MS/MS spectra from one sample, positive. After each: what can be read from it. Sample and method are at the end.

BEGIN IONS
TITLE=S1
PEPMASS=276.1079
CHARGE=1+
138.055 100 C7H8NO2+
144.066 19 C6H10NO3+
168.066 16 C8H10NO3+
126.055 16 C6H8NO2+
186.076 12 C8H12NO4+ (loss of C3H6O3)
98.060 6 C5H8NO+
84.045 4 C4H6NO+
96.044 4 C5H6NO+
109.029 2
END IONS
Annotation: Likely N-Acetylmuramic Acid, CC(=O)NC1C(O)OC(CO)C(O)C1OC(C)C(=O)O (C11H19NO8, [M+H-H2O]+). Elutes at 1.5 min.
Ranked candidates: N-Acetylmuramic Acid, CC(=O)NC1C(O)OC(CO)C(O)C1OC(C)C(=O)O as [M+H-H2O]+: 77%; CC(O)=NC1C2OCC(O2)C(O)C1OC(C)C(=O)O as [M+H]+: 13%; something else: 10%

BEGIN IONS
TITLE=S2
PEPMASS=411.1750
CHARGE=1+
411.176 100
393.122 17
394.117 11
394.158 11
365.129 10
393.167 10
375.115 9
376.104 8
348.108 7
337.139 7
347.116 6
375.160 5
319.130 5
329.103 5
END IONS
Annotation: Unassigned. Elutes at 2.9 min.

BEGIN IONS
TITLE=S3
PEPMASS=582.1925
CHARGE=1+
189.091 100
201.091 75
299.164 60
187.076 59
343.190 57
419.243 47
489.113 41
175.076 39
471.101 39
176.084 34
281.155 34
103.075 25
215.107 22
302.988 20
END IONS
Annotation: Ranked ion formulas (unconfirmed): C25H32N3O13+, score 0.12. Small ions: 103.075 C5H11O2+. Elutes at 10.5 min.

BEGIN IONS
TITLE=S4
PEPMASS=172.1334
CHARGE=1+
172.133 100 C9H18NO2+ (precursor)
112.076 29 C6H10NO+ (loss of C3H8O)
154.123 20 C9H16NO+ (loss of H2O)
154.086 19
126.091 18 C7H12NO+ (loss of C2H6O)
114.091 17 C6H12NO+ (loss of C3H6O)
126.055 14
130.086 9 C6H12NO2+ (loss of C3H6)
148.977 8
113.060 8 C6H9O2+ (loss of C3H9N)
96.081 7 C6H10N+ (loss of C3H8O2)
98.060 6 C5H8NO+ (loss of C4H10O)
130.966 6
110.060 6 C6H8NO+ (loss of C3H10O)
END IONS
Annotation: Ion C9H18NO2+, likely [M+H]+ of C9H17NO2; structure open. Elutes at 0.7 min.

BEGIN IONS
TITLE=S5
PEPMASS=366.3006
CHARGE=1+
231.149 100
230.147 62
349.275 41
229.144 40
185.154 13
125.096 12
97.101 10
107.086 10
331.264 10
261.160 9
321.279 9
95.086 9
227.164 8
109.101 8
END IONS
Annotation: Tentative composition C22H40NO3+. Much of the strong signal is not assigned to this ion. Elutes at 10.4 min.

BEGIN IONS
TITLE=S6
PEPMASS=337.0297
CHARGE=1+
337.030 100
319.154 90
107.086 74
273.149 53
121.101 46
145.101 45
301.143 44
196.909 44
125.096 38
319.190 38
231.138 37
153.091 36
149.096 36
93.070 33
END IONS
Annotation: Small ions: 125.096 C8H13O+, 121.101 C9H13+, 107.086 C8H11+, 93.070 C7H9+. Elutes at 6.6 min.

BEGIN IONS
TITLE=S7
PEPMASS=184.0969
166.123 100
124.076 82 C7H10NO+ (loss of C2H4O2)
184.096 76 C9H14NO3+ (precursor)
166.086 21 C9H12NO2+ (loss of H2O)
138.091 21 C8H12NO+ (loss of CH2O2)
113.964 13
110.060 9 C6H8NO+ (loss of C3H6O2)
138.128 8
85.065 8 C5H9O+ (loss of C4H5NO2)
114.965 7
83.049 7 C5H7O+
122.096 7 C8H12N+ (loss of CH2O3)
123.081 6 C8H11O+ (loss of CH3NO2)
152.070 6 C8H10NO2+ (loss of CH4O)
END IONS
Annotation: Composition C9H14NO3+; not identified further. Elutes at 4.2 min.

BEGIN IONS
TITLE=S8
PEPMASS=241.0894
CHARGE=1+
179.070 100 C10H11O3+ (loss of C2H6S)
151.039 70 C8H7O3+ (loss of C4H10S)
241.090 7 C12H17O3S+ (precursor)
223.109 5
224.092 3
149.060 3
195.113 3
153.055 3
196.097 3
END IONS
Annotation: Tentative composition C12H17O3S+. Elutes at 2.1 min.
Ranked candidates for C12H17O3S [M]+: COc1cc(C(=O)CC[S+](C)C)ccc1O (in silico): 14%; something else: 86%

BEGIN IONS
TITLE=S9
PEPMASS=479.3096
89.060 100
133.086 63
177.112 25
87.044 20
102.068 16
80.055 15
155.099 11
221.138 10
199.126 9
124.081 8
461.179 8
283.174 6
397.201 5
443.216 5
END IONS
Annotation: Small ions: 133.086 C6H13O3+, 89.060 C4H9O2+, 87.044 C4H7O2+. Commonly read as 133.086 (polyethylene glycol unit), 89.060 (polyethylene glycol unit), though other structures fit. Elutes at 6.2 min.

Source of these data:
Source given for the study: environmental samples
MS platform: Q Exactive
Material: reef water dissolved organic matter
Setting: coral reef
Project: Moorea2021 Diel PearlJam Recharge
Keywords: Coral reefs, DOM
